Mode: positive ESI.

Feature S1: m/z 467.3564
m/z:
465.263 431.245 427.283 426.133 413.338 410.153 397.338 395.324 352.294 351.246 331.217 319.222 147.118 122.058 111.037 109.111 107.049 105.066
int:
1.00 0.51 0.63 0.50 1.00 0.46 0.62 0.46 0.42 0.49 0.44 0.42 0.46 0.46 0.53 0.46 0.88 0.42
Tentative composition C24H51O8+. This ion alone may not settle the call. Some main peaks are unassigned, so the spectrum may be mixed. RT 23.6 min.

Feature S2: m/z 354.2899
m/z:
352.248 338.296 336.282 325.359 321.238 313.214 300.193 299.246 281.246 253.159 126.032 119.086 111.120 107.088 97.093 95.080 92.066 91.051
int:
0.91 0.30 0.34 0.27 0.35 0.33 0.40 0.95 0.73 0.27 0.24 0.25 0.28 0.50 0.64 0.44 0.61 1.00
Mass differences fit H2O to 336.282. RT 24.1 min.

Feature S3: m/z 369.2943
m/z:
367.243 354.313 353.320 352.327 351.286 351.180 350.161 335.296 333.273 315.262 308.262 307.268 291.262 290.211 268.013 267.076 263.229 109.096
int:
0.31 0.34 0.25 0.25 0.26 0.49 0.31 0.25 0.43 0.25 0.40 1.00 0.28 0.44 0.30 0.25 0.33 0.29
Mass differences fit H2O to 351.286, 2 H2O to 333.273, 3 H2O to 315.262. RT 24.2 min.

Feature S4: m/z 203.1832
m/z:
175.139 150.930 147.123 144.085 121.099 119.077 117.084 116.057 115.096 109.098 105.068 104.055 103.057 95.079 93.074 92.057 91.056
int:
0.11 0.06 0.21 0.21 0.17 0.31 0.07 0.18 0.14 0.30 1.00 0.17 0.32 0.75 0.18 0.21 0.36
Low-mass fragments fit 147.123 C5H15N4O+, 115.096 C4H11N4+. RT 24.2 min.

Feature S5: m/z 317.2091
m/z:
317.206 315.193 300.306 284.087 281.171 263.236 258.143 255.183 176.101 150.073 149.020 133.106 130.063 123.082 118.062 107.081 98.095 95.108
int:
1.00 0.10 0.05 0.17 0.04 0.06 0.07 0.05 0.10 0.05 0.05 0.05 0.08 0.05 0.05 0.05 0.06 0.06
Low-mass fragments fit 98.095 C6H12N+. RT 24.3 min.

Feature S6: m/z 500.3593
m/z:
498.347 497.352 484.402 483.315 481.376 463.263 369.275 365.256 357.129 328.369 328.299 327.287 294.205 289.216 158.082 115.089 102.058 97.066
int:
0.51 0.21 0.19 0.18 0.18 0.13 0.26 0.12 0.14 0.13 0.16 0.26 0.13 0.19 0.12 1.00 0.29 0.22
Unassigned. RT 24.4 min.

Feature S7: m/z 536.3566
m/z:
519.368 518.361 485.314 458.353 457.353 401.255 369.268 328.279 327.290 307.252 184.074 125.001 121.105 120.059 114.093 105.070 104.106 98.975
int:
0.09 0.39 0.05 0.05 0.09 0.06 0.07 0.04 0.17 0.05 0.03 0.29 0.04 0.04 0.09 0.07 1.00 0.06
Low-mass fragments fit 105.070 C8H9+, 104.106 C5H14NO+. Commonly read as 104.106 (choline), though other structures fit. RT 24.6 min.

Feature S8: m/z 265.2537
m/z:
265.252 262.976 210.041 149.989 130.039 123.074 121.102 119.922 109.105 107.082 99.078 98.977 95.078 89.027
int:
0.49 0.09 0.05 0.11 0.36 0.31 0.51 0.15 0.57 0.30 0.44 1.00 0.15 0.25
Tentative composition C18H33O+. This ion alone may not settle the call. Some main peaks are unassigned, so the spectrum may be mixed. RT 24.7 min.

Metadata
Organism or sample type: Bacillus axarquiensis
Acquired on: micrOTOF-Q II
Method: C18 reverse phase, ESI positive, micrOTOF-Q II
Insecticidal activity class: C
Extract: ethyl acetate
Material: bacterial culture extract
Medium: A1 liquid medium
Data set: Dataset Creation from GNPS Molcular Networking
